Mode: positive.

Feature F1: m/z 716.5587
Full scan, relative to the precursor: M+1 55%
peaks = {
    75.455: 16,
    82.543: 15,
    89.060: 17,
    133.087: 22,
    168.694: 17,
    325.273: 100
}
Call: The ion is C40H79NO7P+. Likely class: Glycerophospholipids. Observed at 980 s. Collision energy 30.
Peak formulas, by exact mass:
  m/z 325.273 C20H37O3+

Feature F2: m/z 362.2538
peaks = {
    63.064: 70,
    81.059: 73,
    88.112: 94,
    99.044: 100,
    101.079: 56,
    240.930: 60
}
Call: Tentative composition C18H36NO6+. Another ion of the same compound would help confirm this. The spectrum may be mixed. Observed at 973 s. Collision energy 30.

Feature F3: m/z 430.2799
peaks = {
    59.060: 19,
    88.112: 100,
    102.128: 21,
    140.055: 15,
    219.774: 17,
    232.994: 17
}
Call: Low-mass fragments fit 102.128 C6H16N+, 88.112 C5H14N+, 59.060 C2H7N2+. Formula: undetermined. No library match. The spectrum may be mixed. Observed at 975 s. Collision energy 30.

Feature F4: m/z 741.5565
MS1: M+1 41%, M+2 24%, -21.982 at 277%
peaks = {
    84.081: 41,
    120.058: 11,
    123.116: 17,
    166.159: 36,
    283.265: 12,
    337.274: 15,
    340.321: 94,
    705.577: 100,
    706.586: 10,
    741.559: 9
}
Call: Low-mass fragments fit 166.159 C11H20N+, 123.116 C9H15+, 84.081 C5H10N+. Possible markers: 84.081 (lysine or pipecolate immonium). Formula: undetermined. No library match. Observed at 973 s. Collision energy 30.

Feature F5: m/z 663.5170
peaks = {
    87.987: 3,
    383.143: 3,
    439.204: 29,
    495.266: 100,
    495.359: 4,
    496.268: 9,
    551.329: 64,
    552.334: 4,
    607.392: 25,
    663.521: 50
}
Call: The ion is C38H72NaO7+. Another ion of the same compound would help confirm this. Much of the strong signal is not assigned to this ion. The spectrum may be mixed. Observed at 951 s. Collision energy 30.

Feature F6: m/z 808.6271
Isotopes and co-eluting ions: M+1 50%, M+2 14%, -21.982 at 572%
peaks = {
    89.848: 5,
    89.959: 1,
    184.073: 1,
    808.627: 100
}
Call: The ion is C45H87NNaO9+. Another ion of the same compound would help confirm this. Observed at 963 s. Collision energy 30.

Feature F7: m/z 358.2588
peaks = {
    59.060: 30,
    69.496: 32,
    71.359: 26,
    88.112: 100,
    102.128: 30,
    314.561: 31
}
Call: Tentative composition C19H36NO5+. A better scan would help confirm this. The spectrum may be mixed. Observed at 958 s. Collision energy 30.
Peak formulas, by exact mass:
  m/z 102.128 C6H16N+
  m/z 88.112 C5H14N+

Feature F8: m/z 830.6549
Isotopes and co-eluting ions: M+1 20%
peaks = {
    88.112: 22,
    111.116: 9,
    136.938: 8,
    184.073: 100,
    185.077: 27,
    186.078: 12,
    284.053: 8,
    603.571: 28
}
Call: Tentative composition C47H91NO8P+. Observed at 982 s. Collision energy 30.

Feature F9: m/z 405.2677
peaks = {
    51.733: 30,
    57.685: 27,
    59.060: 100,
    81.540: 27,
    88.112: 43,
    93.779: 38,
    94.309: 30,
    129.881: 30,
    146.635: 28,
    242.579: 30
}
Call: Tentative composition C20H38NO7+. The selected precursor is its M+1 isotope peak. The spectrum may be mixed. Observed at 987 s. Collision energy 30.

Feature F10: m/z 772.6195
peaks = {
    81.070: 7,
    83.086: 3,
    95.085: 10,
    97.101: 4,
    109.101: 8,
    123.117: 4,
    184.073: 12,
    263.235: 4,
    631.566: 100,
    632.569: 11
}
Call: Likely the lipid PC O-36:2 (C44H86NO7P, [M+H]+). A better scan would help confirm this. The spectrum may be mixed. Observed at 975 s. Collision energy 30.
Peak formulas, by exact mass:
  m/z 631.566 C41H75O4+
  m/z 184.073 C5H15NO4P+
  m/z 123.117 C9H15+
  m/z 109.101 C8H13+
  m/z 95.085 C7H11+
  m/z 81.070 C6H9+

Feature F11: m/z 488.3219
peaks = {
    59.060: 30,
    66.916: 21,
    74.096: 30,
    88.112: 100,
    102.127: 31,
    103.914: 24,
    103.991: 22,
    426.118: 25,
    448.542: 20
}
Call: Low-mass fragments fit 102.127 C6H16N+, 88.112 C5H14N+, 74.096 C4H12N+, 59.060 C2H7N2+. Formula: undetermined. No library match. The spectrum may be mixed. Observed at 975 s. Collision energy 30.

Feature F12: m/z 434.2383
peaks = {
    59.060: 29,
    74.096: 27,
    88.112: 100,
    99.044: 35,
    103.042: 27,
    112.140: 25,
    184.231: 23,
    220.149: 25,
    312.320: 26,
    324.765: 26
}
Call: Low-mass fragments fit 99.044 C5H7O2+, 88.112 C5H14N+, 74.096 C4H12N+, 59.060 C2H7N2+. Formula: undetermined. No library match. The spectrum may be mixed. Observed at 985 s. Collision energy 30.

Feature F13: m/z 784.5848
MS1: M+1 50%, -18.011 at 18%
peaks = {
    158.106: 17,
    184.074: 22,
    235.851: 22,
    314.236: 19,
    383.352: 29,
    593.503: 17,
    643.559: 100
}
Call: Tentative composition C44H83NO8P+. Observed at 976 s. Collision energy 30.

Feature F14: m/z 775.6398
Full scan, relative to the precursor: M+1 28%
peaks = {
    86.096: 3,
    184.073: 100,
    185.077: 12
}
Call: Lipid PC O-36:1 (C44H88NO7P, [M+H]+); chains and positions are not fixed. The selected precursor is its M+1 isotope peak. Observed at 982 s. Collision energy 30.

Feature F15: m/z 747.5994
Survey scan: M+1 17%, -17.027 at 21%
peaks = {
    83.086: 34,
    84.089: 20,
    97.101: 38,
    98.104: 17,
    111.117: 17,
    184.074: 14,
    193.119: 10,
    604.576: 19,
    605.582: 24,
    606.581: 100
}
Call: Tentative composition C41H84N2O7P+. Another ion of the same compound would help confirm this. Observed at 981 s. Collision energy 30.
Peak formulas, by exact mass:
  m/z 606.581 C39H76NO3+
  m/z 184.074 C5H15NO4P+
  m/z 111.117 C8H15+
  m/z 97.101 C7H13+
  m/z 83.086 C6H11+

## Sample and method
Organism or sample type: Caenorhabditis elegans
MS platform: Thermo Orbitrap ID-X Tribrid
Study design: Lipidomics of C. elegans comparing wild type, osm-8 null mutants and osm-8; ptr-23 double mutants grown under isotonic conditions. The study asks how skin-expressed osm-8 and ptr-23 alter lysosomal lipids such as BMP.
This injection: method: positive mode lipidomics, C18; time: day 1 adult; material: whole worms (day 1 adults); genotype: osm-8(dr170) mutant; medium: NGM plates with OP50, 51 mM NaCl
Data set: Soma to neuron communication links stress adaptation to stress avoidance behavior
